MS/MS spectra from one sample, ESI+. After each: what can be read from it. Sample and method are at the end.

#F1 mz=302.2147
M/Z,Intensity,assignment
285.190,100,
165.164,71,C12H21+
189.164,44,C14H21+
207.175,44,C14H23O+ (loss of C2H9NOS)
302.215,42,precursor
286.190,18,
95.085,13,C7H11+
163.147,13,C12H19+
123.117,12,C9H15+
208.180,11,
225.186,10,
109.101,10,C8H13+
97.100,9,C7H13+
119.084,8,C9H11+
-> Ion formula C16H32NO2S+; adduct and structure open. Class: Fatty Acyls. RT = 5.6 min

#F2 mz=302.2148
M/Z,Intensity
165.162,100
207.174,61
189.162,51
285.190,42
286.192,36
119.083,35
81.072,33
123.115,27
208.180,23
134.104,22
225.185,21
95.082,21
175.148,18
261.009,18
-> No annotation. RT = 5.6 min

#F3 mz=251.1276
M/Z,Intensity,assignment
209.118,100,C12H17O3+ (loss of C2H2O)
251.130,14,precursor
210.123,14,
139.039,8,C7H7O3+
153.054,8,C8H9O3+ (loss of C6H10O)
135.040,3,
-> Likely formula C14H18O4 ([M+H]+, ion C14H19O4+). This scan alone may not settle the call. RT = 5.7 min

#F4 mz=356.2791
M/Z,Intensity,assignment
356.280,100,precursor
85.029,28,C4H5O2+
297.202,9,
144.103,4,C7H14NO2+
313.163,4,
225.087,3,
317.058,3,
270.899,3,
237.089,3,
258.946,2,
234.075,2,
243.081,2,
80.950,2,
81.068,2,
-> Tentatively the lipid CAR 13:1 (C20H37NO4, [M+H]+). RT = 5.8 min

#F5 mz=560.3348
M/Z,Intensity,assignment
184.074,100,C5H15NO4P+
542.324,100,C28H49NO7P+ (loss of H2O)
560.336,43,precursor
185.075,23,
543.320,19,
104.105,15,
543.358,12,
148.084,11,
522.378,10,
186.080,10,
394.655,10,
124.998,9,
279.957,9,
272.088,8,C8H19NO7P+
-> Tentatively the lipid PC 20:3 (C28H50NO8P, [M+H]+). RT = 5.8 min

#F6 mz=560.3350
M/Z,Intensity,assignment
184.072,100,C5H15NO4P+
542.329,77,
543.333,31,
104.105,29,
185.076,16,
379.285,7,C23H39O4+
263.268,7,
379.173,6,
493.268,6,C27H42O6P+ (loss of CH9NO2)
294.282,6,
406.111,6,
560.328,6,precursor
167.981,6,
506.261,5,
-> Tentatively the lipid PC 20:3 (C28H50NO8P, [M+H]+). RT = 5.8 min

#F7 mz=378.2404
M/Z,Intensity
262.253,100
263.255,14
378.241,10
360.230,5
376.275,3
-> Ion formula C18H37NO5P+; adduct and structure open. RT = 5.8 min

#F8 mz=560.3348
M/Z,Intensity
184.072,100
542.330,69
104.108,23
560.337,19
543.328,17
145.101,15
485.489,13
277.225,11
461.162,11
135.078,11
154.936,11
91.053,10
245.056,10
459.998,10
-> Likely the lipid PC 20:3 (C28H50NO8P, [M+H]+). RT = 5.8 min

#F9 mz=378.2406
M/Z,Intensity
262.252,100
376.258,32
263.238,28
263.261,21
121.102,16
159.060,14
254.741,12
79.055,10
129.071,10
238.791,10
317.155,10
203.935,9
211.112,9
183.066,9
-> Best ion formula, uncertain: C18H37NO5P+. RT = 5.8 min

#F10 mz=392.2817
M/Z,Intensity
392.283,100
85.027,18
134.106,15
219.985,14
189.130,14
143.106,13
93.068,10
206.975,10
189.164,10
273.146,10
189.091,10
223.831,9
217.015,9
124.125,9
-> Unknown. RT = 5.9 min

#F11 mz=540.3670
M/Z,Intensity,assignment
540.365,100,precursor
184.073,92,C5H15NO4P+
104.106,32,C5H14NO+
498.488,5,
507.492,5,
522.358,5,
95.012,4,C5H3O2+
537.262,4,
124.997,4,
416.804,4,
86.095,4,
509.297,3,
-> Tentatively the lipid LPC 18:0;O (C26H54NO8P, [M+H]+). This scan alone may not settle the call. RT = 6.0 min

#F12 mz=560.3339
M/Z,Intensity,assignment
542.324,100,C28H49NO7P+ (loss of H2O)
184.073,64,C5H15NO4P+
104.107,57,C5H14NO+
560.339,34,precursor
543.332,31,C28H50NO7P+•
544.337,25,
524.317,18,
86.096,12,C5H12N+
504.264,12,
166.061,8,
440.877,8,
83.084,7,C6H11+
243.066,7,C14H11O4+
121.102,7,C9H13+
-> Likely the lipid LPC 20:4;O (C28H50NO8P, [M+H]+). RT = 6.0 min

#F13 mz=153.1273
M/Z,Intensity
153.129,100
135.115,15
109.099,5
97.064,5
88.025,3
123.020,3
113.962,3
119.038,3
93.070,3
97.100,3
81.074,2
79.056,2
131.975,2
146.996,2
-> Precursor loses C4H8 to 97.064. Small ions: 97.100 C7H13+, 93.070 C7H9+. RT = 6.0 min

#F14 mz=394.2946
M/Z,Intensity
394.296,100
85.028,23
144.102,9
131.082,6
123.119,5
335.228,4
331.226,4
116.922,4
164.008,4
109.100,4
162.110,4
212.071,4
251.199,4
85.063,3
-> Best ion formula, uncertain: C23H40NO4+. RT = 6.1 min

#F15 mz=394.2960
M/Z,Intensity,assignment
394.294,100,precursor
85.028,28,C4H5O2+
81.066,5,
95.085,4,C7H11+
137.094,4,
335.225,4,
157.099,3,
107.085,3,C8H11+
184.942,3,
209.151,3,
209.092,3,
162.049,3,
281.027,3,
167.134,3,
-> Best ion formula, uncertain: C23H40NO4+. RT = 6.1 min

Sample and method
Sample origin: Homo sapiens
Acquired on: maXis 4G
Preparation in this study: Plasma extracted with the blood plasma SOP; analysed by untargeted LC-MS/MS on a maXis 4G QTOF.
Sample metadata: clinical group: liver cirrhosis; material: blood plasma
Study: Nobel twin study blood plasma
